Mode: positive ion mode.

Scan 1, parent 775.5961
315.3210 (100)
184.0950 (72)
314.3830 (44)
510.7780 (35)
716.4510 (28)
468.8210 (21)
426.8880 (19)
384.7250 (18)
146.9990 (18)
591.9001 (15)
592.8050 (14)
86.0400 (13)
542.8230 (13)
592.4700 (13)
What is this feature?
Best ion formula, uncertain: C42H84N2O8P+. Much of the strong signal is not assigned to this ion. tR 3126 s.

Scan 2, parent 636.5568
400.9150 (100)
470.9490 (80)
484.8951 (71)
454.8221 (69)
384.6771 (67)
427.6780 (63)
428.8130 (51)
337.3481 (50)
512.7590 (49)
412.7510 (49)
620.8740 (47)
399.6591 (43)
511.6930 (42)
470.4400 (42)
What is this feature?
Reads as inorganic or metal-containing ion. (p = 0.65). tR 3127 s.

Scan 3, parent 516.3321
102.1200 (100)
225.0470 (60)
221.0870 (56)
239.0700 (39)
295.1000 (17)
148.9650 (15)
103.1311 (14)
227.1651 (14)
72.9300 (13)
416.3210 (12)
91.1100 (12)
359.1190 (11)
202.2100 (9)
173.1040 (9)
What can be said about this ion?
Best ion formula, uncertain: C30H46NO6+. Much of the strong signal is not assigned to this ion. tR 3129 s.

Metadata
Organism: Homo sapiens
Instrument: Orbitrap Eclipse
Material: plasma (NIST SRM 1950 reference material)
Method: MS/MS in quadrupole linear ion trap
Data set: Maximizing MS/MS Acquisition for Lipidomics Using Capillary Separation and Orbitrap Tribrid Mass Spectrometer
